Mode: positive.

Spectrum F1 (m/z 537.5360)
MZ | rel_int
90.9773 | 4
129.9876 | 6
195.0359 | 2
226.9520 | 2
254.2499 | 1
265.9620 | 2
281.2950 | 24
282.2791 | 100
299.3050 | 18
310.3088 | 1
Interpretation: Ion formula C34H69N2O2+; adduct and structure open. Elutes at 26.6 min.

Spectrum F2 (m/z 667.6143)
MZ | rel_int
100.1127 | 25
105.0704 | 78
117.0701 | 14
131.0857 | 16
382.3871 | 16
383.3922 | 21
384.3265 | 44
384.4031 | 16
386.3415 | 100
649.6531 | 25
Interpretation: Fragments with one fitting formula: 131.0857 C10H11+, 117.0701 C9H9+, 105.0704 C8H9+, 100.1127 C6H14N+. No formula scored well. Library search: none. Elutes at 27.6 min.

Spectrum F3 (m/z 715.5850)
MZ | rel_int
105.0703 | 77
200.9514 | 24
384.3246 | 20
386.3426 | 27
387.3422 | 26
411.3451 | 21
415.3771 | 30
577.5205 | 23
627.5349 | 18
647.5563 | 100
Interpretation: Fragments with one fitting formula: 105.0703 C8H9+. No formula scored well. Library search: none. Elutes at 27.2 min.

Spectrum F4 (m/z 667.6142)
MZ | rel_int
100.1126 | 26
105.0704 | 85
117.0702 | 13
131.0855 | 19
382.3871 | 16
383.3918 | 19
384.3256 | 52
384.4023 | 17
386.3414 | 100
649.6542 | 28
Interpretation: Fragments with one fitting formula: 131.0855 C10H11+, 117.0702 C9H9+, 105.0704 C8H9+, 100.1126 C6H14N+. No formula scored well. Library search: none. Elutes at 26.7 min.

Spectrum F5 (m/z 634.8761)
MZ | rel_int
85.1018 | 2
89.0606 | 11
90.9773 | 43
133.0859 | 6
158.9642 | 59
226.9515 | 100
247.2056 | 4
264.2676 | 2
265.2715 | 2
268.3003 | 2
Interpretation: Likely inorganic or metal-containing ion. (p = 0.80). Elutes at 26.9 min.

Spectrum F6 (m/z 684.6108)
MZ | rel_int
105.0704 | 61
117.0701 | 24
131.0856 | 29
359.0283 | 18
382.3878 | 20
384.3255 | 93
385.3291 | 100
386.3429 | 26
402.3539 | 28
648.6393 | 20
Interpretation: Fragments with one fitting formula: 131.0856 C10H11+, 117.0701 C9H9+, 105.0704 C8H9+. No formula scored well. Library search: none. Elutes at 26.5 min.

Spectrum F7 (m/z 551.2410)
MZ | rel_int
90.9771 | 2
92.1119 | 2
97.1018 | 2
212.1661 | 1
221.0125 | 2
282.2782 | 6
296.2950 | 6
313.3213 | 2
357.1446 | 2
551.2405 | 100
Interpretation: Fragments with one fitting formula: 97.1018 C7H13+. No formula scored well. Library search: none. Elutes at 26.5 min.

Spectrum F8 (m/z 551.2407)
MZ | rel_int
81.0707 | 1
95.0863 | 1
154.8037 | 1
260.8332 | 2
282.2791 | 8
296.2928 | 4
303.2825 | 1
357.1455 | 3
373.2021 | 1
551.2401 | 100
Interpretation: Fragments with one fitting formula: 95.0863 C7H11+, 81.0707 C6H9+. No formula scored well. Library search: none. Elutes at 27.1 min.

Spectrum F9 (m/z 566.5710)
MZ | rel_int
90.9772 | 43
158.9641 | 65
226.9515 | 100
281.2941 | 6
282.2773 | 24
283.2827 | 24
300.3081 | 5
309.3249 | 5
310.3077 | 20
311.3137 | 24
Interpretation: Tentative composition C36H73N2O2+. What was isolated is the M+1 isotope of that ion. Elutes at 26.9 min.

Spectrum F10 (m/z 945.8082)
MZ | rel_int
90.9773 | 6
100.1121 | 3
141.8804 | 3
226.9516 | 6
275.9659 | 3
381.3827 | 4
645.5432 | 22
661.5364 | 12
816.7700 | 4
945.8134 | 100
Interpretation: Losses from the precursor: C5H7NO3 to 816.7700. Fragments with one fitting formula: 100.1121 C6H14N+. No formula scored well. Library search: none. Elutes at 27.0 min.

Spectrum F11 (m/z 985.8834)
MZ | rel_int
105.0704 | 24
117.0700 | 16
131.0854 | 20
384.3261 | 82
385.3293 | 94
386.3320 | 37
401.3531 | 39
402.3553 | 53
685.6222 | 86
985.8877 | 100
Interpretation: Fragments with one fitting formula: 117.0700 C9H9+, 105.0704 C8H9+. No formula scored well. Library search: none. Elutes at 26.6 min.

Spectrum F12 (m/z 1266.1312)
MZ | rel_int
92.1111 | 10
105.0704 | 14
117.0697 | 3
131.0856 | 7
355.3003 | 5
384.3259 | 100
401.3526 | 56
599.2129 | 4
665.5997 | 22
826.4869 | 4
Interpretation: Fragments with one fitting formula: 131.0856 C10H11+, 105.0704 C8H9+. No formula scored well. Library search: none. Elutes at 26.7 min.

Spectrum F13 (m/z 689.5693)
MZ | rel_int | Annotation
85.1021 | 34 | C6H13+
89.0601 | 30 | 
99.0812 | 34 | C6H11O+
105.0702 | 29 | C8H9+
300.1411 | 25 | 
411.3464 | 100 | C23H48NaO4+
415.9224 | 27 | 
433.3304 | 34 | C25H46NaO4+
547.7933 | 30 | 
573.4800 | 36 | 
Interpretation: Tentative composition C41H78NaO6+. (p = 0.52). Elutes at 27.2 min.

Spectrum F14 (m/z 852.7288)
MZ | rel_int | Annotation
81.0706 | 18 | C6H9+
95.0862 | 18 | C7H11+
97.1017 | 10 | C7H13+
101.0604 | 25 | C5H9O2+
111.0446 | 30 | C6H7O2+
129.0545 | 29 | C6H9O3+
147.0654 | 19 | C6H11O4+
185.0812 | 17 | C9H13O4+
553.4454 | 22 | 
577.5184 | 100 | 
Interpretation: Ion formula C51H98NO8+; adduct and structure open. (p = 0.99). Elutes at 27.8 min.

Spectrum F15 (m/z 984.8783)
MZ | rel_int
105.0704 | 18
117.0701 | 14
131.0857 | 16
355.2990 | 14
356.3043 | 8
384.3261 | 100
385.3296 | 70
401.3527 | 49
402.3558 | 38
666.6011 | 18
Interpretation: Fragments with one fitting formula: 131.0857 C10H11+, 117.0701 C9H9+, 105.0704 C8H9+. No formula scored well. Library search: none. Elutes at 26.6 min.

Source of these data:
Source: Homo sapiens
Mass spectrometer: Exactive (Thermo Scientific)
Preparation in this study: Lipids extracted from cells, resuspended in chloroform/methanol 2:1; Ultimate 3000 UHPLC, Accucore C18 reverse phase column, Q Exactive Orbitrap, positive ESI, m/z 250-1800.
Sample: strain: HepG2; material: hepatoma cells; extract: chloroform/methanol; treatment: palmitate
Title: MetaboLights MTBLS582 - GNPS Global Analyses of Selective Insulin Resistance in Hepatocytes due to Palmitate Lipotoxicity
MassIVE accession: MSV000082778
